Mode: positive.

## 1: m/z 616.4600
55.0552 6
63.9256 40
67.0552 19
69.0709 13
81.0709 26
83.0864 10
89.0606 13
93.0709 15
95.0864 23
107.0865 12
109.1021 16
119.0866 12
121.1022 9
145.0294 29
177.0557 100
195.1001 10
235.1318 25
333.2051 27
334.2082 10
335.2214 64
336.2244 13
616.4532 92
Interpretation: Ion formula probably C36H64NaO6+. The selected precursor is its M+1 isotope peak. Estimated probability 0.56. Retention 507 s.

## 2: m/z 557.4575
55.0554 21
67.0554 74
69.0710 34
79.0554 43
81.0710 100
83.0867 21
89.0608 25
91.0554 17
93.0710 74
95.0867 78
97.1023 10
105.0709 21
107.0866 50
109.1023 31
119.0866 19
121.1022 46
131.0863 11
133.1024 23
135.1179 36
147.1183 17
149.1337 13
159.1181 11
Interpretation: Low-mass fragments fit 131.0863 C10H11+, 119.0866 C9H11+, 105.0709 C8H9+. Formula: undetermined. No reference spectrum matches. Retention 513 s.

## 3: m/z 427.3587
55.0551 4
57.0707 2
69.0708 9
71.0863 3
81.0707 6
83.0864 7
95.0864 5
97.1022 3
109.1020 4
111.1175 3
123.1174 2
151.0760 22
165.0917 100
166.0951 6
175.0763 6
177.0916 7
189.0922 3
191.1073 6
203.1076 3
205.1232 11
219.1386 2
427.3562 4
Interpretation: Low-mass fragments fit 95.0864 C7H11+, 83.0864 C6H11+, 81.0707 C6H9+, 69.0708 C5H9+. Formula: undetermined. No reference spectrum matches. Retention 512 s.

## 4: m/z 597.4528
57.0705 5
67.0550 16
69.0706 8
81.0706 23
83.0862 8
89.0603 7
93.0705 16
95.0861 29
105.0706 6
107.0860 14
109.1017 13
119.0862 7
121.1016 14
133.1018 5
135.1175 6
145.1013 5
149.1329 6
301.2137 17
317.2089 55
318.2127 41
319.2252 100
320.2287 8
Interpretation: Low-mass fragments fit 149.1329 C11H17+, 145.1013 C11H13+, 119.0862 C9H11+, 109.1017 C8H13+, 107.0860 C8H11+, 105.0706 C8H9+, 95.0861 C7H11+, 93.0705 C7H9+, 89.0603 C4H9O2+, 83.0862 C6H11+, 81.0706 C6H9+, 69.0706 C5H9+, 67.0550 C5H7+, 57.0705 C4H9+. Formula: undetermined. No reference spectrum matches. Retention 508 s.

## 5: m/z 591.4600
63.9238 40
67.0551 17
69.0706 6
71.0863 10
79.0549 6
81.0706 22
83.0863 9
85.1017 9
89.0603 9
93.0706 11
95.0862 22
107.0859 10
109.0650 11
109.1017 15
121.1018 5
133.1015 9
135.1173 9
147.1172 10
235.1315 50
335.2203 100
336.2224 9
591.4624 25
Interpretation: Low-mass fragments fit 147.1172 C11H15+, 109.1017 C8H13+, 109.0650 C7H9O+, 107.0859 C8H11+, 95.0862 C7H11+, 93.0706 C7H9+, 89.0603 C4H9O2+, 85.1017 C6H13+, 83.0863 C6H11+, 81.0706 C6H9+, 79.0549 C6H7+, 71.0863 C5H11+, 69.0706 C5H9+, 67.0551 C5H7+. Formula: undetermined. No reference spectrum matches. Retention 508 s.

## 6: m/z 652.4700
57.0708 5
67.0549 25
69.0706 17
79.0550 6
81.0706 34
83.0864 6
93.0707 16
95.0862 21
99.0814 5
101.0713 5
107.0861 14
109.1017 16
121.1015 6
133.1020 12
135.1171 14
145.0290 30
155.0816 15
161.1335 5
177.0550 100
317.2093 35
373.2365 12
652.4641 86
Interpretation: Low-mass fragments fit 109.1017 C8H13+, 107.0861 C8H11+, 101.0713 C4H9N2O+, 95.0862 C7H11+, 93.0707 C7H9+, 83.0864 C6H11+, 81.0706 C6H9+, 79.0550 C6H7+, 69.0706 C5H9+, 67.0549 C5H7+, 57.0708 C4H9+. Formula: undetermined. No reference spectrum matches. Retention 515 s.

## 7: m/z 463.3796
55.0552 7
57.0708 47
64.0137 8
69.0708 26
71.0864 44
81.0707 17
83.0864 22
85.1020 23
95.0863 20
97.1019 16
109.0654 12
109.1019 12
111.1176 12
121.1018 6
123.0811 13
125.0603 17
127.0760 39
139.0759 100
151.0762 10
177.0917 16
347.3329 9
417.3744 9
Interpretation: Low-mass fragments fit 151.0762 C9H11O2+, 127.0760 C7H11O2+, 125.0603 C7H9O2+, 123.0811 C8H11O+, 111.1176 C8H15+, 109.1019 C8H13+, 109.0654 C7H9O+, 97.1019 C7H13+, 95.0863 C7H11+, 85.1020 C6H13+, 83.0864 C6H11+, 81.0707 C6H9+, 71.0864 C5H11+, 69.0708 C5H9+. Formula: undetermined. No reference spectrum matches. Retention 512 s.

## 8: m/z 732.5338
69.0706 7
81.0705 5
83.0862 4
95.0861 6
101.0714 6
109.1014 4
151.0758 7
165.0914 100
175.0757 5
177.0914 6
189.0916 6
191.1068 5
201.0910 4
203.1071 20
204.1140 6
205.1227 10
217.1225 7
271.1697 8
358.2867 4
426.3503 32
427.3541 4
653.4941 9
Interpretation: Low-mass fragments fit 101.0714 C4H9N2O+, 95.0861 C7H11+, 69.0706 C5H9+. Formula: undetermined. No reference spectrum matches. Retention 517 s.

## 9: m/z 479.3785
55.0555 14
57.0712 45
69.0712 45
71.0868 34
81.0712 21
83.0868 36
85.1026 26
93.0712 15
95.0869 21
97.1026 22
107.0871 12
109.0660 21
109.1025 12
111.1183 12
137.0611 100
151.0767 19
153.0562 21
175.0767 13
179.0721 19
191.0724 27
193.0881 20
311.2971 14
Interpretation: Formula: undetermined. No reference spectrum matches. Retention 510 s.

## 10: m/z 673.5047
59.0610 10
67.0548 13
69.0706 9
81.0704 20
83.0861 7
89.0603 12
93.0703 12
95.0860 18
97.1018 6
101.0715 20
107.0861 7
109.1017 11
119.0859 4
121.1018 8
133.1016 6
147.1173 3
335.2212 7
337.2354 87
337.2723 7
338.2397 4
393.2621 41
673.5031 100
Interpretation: Low-mass fragments fit 109.1017 C8H13+, 107.0861 C8H11+, 101.0715 C4H9N2O+, 97.1018 C7H13+, 95.0860 C7H11+, 93.0703 C7H9+, 89.0603 C4H9O2+, 83.0861 C6H11+, 81.0704 C6H9+, 69.0706 C5H9+, 67.0548 C5H7+, 59.0610 C2H7N2+. Formula: undetermined. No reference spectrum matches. Retention 512 s.

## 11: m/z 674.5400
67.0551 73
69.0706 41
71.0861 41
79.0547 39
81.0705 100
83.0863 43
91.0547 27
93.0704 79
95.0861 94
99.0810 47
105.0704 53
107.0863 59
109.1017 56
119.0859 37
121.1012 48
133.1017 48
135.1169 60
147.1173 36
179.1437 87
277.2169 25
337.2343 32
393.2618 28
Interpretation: Low-mass fragments fit 147.1173 C11H15+, 119.0859 C9H11+, 109.1017 C8H13+, 107.0863 C8H11+, 105.0704 C8H9+, 99.0810 C6H11O+, 95.0861 C7H11+, 93.0704 C7H9+, 91.0547 C7H7+, 83.0863 C6H11+, 81.0705 C6H9+, 79.0547 C6H7+, 71.0861 C5H11+, 69.0706 C5H9+, 67.0551 C5H7+. Commonly read as 91.0547 (benzyl or tropylium), though other structures fit. Formula: undetermined. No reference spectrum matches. Retention 516 s.

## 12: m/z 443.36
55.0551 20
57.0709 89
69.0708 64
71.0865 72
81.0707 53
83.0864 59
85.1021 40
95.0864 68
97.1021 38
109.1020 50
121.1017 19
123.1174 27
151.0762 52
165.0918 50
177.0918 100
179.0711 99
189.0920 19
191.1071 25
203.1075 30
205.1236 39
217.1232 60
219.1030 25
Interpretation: Low-mass fragments fit 151.0762 C9H11O2+, 123.1174 C9H15+, 109.1020 C8H13+, 97.1021 C7H13+, 95.0864 C7H11+, 85.1021 C6H13+, 83.0864 C6H11+, 81.0707 C6H9+, 71.0865 C5H11+, 69.0708 C5H9+, 55.0551 C4H7+. Formula: undetermined. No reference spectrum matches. Retention 513 s.

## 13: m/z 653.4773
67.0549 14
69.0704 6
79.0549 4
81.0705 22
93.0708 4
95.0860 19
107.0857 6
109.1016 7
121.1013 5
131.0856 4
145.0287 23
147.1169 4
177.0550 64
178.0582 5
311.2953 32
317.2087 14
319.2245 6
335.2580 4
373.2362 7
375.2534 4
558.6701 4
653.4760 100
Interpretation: Low-mass fragments fit 147.1169 C11H15+, 131.0856 C10H11+, 109.1016 C8H13+, 107.0857 C8H11+, 95.0860 C7H11+, 93.0708 C7H9+, 81.0705 C6H9+, 79.0549 C6H7+, 69.0704 C5H9+, 67.0549 C5H7+. Formula: undetermined. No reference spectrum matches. Retention 515 s.

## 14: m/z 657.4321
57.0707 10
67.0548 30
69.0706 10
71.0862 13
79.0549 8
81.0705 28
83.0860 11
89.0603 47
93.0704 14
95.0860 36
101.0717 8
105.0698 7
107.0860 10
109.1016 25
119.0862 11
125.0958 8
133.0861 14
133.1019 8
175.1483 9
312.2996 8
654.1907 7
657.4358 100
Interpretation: Low-mass fragments fit 119.0862 C9H11+, 109.1016 C8H13+, 107.0860 C8H11+, 105.0698 C8H9+, 101.0717 C4H9N2O+, 95.0860 C7H11+, 93.0704 C7H9+, 89.0603 C4H9O2+, 83.0860 C6H11+, 81.0705 C6H9+, 79.0549 C6H7+, 71.0862 C5H11+, 69.0706 C5H9+, 67.0548 C5H7+, 57.0707 C4H9+. Commonly read as 89.0603 (polyethylene glycol unit), though other structures fit. Formula: undetermined. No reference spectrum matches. Retention 516 s.

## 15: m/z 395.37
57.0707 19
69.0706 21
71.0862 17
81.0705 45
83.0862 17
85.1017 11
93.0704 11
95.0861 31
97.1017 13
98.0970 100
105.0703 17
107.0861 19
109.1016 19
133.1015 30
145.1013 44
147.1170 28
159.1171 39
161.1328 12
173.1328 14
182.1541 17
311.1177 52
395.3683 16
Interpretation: Low-mass fragments fit 173.1328 C13H17+, 161.1328 C12H17+, 159.1171 C12H15+, 147.1170 C11H15+, 145.1013 C11H13+, 109.1016 C8H13+, 107.0861 C8H11+, 105.0703 C8H9+, 98.0970 C6H12N+, 97.1017 C7H13+, 95.0861 C7H11+, 93.0704 C7H9+, 85.1017 C6H13+, 83.0862 C6H11+, 81.0705 C6H9+, 71.0862 C5H11+, 69.0706 C5H9+, 57.0707 C4H9+. Formula: undetermined. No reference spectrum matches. Retention 516 s.

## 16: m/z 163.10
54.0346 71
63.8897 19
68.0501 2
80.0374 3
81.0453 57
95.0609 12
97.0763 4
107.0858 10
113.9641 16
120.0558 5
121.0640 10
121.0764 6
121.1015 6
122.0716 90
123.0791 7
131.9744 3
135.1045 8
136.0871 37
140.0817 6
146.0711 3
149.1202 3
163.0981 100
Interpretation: Low-mass fragments fit 136.0871 C7H10N3+, 122.0716 C6H8N3+, 121.0764 C7H9N2+, 120.0558 C6H6N3+, 107.0858 C8H11+, 95.0609 C5H7N2+, 81.0453 C4H5N2+, 54.0346 C3H4N+. Formula: undetermined. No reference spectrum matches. Retention 509 s.

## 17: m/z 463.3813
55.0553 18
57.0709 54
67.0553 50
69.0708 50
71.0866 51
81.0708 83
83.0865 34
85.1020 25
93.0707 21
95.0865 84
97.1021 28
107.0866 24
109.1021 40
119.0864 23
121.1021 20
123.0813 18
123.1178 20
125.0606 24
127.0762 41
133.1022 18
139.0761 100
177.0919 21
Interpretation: Low-mass fragments fit 139.0761 C8H11O2+, 127.0762 C7H11O2+, 125.0606 C7H9O2+, 123.1178 C9H15+, 123.0813 C8H11O+, 119.0864 C9H11+, 109.1021 C8H13+, 107.0866 C8H11+, 97.1021 C7H13+, 95.0865 C7H11+, 93.0707 C7H9+, 85.1020 C6H13+, 83.0865 C6H11+, 81.0708 C6H9+, 69.0708 C5H9+. Formula: undetermined. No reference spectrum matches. Retention 507 s.

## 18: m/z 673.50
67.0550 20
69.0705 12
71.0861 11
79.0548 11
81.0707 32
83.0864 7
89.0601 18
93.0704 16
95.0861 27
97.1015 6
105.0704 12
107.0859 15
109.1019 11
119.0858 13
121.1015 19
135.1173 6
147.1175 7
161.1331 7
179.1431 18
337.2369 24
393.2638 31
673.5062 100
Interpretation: Low-mass fragments fit 161.1331 C12H17+, 147.1175 C11H15+, 119.0858 C9H11+, 109.1019 C8H13+, 107.0859 C8H11+, 105.0704 C8H9+, 97.1015 C7H13+, 95.0861 C7H11+, 93.0704 C7H9+, 89.0601 C4H9O2+, 83.0864 C6H11+, 81.0707 C6H9+, 79.0548 C6H7+, 71.0861 C5H11+, 69.0705 C5H9+, 67.0550 C5H7+. Commonly read as 89.0601 (polyethylene glycol unit), though other structures fit. Formula: undetermined. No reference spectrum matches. Retention 516 s.

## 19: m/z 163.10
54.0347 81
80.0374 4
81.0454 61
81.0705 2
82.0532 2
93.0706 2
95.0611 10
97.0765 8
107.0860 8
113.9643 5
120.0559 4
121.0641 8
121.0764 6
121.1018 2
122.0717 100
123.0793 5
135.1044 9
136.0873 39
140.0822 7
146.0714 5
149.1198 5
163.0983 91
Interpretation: Low-mass fragments fit 136.0873 C7H10N3+, 121.0764 C7H9N2+, 107.0860 C8H11+, 95.0611 C5H7N2+, 81.0454 C4H5N2+, 54.0347 C3H4N+. Formula: undetermined. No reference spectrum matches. Retention 517 s.

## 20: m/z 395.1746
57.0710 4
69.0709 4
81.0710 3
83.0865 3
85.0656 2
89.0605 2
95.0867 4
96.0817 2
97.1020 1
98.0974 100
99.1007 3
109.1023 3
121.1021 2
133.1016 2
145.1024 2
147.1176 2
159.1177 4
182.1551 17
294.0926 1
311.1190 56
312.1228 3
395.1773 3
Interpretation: Low-mass fragments fit 98.0974 C6H12N+. Formula: undetermined. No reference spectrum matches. Retention 507 s.

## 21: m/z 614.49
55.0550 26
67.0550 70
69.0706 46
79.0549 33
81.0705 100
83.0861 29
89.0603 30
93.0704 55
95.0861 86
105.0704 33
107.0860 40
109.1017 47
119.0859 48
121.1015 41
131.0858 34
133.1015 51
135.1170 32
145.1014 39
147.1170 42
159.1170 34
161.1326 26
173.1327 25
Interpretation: Low-mass fragments fit 173.1327 C13H17+, 161.1326 C12H17+, 159.1170 C12H15+, 147.1170 C11H15+, 145.1014 C11H13+, 131.0858 C10H11+, 119.0859 C9H11+, 109.1017 C8H13+, 107.0860 C8H11+, 105.0704 C8H9+, 95.0861 C7H11+, 93.0704 C7H9+, 89.0603 C4H9O2+, 83.0861 C6H11+, 81.0705 C6H9+, 79.0549 C6H7+, 69.0706 C5H9+, 67.0550 C5H7+, 55.0550 C4H7+. Commonly read as 89.0603 (polyethylene glycol unit), though other structures fit. Formula: undetermined. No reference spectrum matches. Retention 515 s.

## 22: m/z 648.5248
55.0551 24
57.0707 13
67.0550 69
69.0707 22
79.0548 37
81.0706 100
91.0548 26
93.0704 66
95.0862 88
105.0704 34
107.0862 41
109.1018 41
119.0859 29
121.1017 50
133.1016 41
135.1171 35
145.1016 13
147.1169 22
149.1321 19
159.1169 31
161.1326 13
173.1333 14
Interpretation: Low-mass fragments fit 173.1333 C13H17+, 161.1326 C12H17+, 159.1169 C12H15+, 149.1321 C11H17+, 147.1169 C11H15+, 145.1016 C11H13+, 119.0859 C9H11+, 109.1018 C8H13+, 107.0862 C8H11+, 105.0704 C8H9+, 95.0862 C7H11+, 93.0704 C7H9+, 91.0548 C7H7+, 81.0706 C6H9+, 79.0548 C6H7+, 69.0707 C5H9+, 67.0550 C5H7+, 57.0707 C4H9+, 55.0551 C4H7+. Commonly read as 91.0548 (benzyl or tropylium), though other structures fit. Formula: undetermined. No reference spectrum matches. Retention 514 s.

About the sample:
Organism or sample type: Euphorbiaceae
MS platform: Q-Exactive Plus
Preparation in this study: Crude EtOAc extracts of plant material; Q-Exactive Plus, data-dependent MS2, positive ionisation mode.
Sample metadata: material: plant crude extract; extract: ethyl acetate; setting: New Caledonia; method: Q-Exactive Plus, ddMS2, positive mode
Title: New Caledonian Euphorbiaceae part1
Accession: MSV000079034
